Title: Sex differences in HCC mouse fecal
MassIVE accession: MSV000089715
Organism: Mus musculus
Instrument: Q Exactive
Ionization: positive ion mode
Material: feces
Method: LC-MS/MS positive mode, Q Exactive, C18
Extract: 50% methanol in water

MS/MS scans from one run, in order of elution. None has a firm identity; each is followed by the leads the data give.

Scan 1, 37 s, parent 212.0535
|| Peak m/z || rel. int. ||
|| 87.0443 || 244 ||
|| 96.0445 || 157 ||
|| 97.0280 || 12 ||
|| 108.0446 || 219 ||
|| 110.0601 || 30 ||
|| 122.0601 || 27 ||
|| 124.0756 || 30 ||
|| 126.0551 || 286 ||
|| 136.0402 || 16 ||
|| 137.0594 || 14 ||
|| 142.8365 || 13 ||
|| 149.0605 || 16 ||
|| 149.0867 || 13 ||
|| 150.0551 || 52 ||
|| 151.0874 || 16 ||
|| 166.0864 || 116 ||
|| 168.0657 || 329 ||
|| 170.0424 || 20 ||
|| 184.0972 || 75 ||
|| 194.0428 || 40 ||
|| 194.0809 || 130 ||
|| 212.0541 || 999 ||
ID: Losses from the precursor: H2O to 194.0428. The ion is C7H11NNaO5+. Another ion of the same compound would help confirm this.

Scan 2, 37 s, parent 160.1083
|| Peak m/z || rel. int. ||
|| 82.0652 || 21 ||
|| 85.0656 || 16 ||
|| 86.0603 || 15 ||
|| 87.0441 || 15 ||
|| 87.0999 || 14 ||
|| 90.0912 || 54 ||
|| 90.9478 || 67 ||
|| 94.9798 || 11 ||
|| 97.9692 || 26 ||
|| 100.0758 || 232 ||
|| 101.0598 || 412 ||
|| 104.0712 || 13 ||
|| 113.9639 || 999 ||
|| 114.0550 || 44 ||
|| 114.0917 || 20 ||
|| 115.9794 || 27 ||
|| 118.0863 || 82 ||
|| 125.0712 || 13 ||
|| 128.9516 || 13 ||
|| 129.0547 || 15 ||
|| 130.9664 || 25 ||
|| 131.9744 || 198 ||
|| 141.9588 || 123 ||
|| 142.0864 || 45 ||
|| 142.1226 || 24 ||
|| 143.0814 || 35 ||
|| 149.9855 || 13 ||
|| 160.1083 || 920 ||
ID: Peaks explained: 118.0863 C5H12NO2+, 101.0598 C5H9O2+, 100.0758 C5H10NO+, 90.0912 C4H12NO+. C6H14N3O2+; most likely C6H13N3O2 as [M+H]+. No structure assigned.

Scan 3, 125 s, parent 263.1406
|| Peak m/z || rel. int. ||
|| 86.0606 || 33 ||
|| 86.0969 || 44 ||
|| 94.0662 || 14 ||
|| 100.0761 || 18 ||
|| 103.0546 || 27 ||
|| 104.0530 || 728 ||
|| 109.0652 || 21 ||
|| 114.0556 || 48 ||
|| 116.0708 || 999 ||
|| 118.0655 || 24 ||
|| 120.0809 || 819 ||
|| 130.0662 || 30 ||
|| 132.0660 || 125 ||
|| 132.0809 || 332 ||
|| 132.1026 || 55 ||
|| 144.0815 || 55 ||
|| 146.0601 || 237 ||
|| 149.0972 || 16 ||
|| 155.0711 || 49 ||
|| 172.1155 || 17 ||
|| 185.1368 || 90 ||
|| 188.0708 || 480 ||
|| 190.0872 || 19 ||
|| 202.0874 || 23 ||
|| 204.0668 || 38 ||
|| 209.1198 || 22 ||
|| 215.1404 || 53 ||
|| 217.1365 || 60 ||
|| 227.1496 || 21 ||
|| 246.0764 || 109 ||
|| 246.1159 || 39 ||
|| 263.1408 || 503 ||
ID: Fragments with one fitting formula: 144.0815 C10H10N+, 132.0809 C9H10N+, 132.0660 C5H10NO3+, 120.0809 C8H10N+, 116.0708 C5H10NO2+. Possible markers: 120.0809 (phenylalanine immonium). No confident formula. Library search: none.

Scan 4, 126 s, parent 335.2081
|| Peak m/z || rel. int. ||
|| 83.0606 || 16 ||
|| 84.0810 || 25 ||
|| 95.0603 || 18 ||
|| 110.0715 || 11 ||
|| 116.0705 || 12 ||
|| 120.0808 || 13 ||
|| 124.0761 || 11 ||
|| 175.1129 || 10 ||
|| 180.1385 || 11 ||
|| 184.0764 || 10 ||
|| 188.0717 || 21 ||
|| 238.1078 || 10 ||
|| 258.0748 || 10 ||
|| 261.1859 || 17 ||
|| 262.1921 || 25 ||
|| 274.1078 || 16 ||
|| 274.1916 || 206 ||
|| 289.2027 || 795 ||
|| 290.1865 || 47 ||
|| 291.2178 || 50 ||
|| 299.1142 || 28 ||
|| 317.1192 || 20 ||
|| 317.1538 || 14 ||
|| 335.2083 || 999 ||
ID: Losses from the precursor: CH2O2 to 289.2027. Tentative formulas, best first: C17H27N4O3+ (score 0.85, explains 79%). If right, neutral C17H26N4O3, [M+H]+. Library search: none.

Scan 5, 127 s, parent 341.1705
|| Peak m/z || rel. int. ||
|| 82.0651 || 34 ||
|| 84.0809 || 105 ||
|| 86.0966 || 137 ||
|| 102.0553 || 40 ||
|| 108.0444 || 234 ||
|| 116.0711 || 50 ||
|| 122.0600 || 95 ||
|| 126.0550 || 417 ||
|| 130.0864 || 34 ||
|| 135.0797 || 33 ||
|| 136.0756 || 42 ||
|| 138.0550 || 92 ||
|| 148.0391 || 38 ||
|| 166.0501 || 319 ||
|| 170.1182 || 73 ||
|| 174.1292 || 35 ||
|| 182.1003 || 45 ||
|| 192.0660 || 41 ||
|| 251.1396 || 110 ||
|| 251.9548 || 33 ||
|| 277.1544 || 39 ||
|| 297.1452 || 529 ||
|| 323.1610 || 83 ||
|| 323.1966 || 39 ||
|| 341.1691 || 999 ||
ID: Losses from the precursor: H2O to 323.1610. Best ion formula, uncertain: C16H25N2O6+. This scan alone may not settle the call.

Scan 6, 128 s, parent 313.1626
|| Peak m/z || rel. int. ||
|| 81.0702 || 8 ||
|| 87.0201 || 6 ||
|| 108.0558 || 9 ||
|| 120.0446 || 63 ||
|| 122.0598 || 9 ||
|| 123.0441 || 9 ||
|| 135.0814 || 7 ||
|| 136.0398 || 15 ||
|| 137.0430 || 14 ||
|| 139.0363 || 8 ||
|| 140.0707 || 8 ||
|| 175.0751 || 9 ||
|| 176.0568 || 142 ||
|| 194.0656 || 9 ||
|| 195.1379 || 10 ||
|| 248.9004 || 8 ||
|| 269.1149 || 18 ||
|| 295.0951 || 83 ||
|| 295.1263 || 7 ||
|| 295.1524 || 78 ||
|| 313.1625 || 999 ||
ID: Losses from the precursor: H2O to 295.1524. Fragments with one fitting formula: 140.0707 C7H10NO2+, 122.0598 C7H8NO+, 108.0558 C5H6N3+, 81.0702 C6H9+. No confident formula. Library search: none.

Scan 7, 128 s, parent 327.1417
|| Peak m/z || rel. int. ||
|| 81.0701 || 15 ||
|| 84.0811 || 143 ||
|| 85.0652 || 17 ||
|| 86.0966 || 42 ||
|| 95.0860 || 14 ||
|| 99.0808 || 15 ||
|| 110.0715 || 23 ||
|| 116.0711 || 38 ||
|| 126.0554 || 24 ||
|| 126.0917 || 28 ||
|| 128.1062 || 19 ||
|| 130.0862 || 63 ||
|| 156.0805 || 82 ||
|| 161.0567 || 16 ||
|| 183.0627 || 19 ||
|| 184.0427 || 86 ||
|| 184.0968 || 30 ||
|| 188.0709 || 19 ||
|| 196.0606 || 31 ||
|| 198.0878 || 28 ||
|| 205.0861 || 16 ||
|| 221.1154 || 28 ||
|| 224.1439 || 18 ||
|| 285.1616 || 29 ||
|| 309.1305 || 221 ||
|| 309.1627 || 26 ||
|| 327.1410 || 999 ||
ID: Losses from the precursor: H2O to 309.1305. Fragments with one fitting formula: 156.0805 C11H10N+, 130.0862 C6H12NO2+, 116.0711 C5H10NO2+, 86.0966 C5H12N+, 84.0811 C5H10N+. Possible markers: 86.0966 (leucine or isoleucine immonium), 84.0811 (lysine or pipecolate immonium). No confident formula. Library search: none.

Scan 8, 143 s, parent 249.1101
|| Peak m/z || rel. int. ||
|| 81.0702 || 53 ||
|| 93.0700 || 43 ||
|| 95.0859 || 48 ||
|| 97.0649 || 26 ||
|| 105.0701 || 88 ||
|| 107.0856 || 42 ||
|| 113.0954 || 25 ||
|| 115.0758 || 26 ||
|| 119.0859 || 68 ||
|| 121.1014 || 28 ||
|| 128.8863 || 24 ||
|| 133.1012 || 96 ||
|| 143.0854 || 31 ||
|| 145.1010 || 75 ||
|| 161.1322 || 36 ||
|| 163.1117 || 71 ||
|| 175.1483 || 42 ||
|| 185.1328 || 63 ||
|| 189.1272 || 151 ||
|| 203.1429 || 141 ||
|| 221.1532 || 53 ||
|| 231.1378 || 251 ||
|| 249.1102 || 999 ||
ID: C12H18NaO4+; most likely C12H18O4 as [M+Na]+. No structure assigned. Another ion of the same compound would help confirm this.
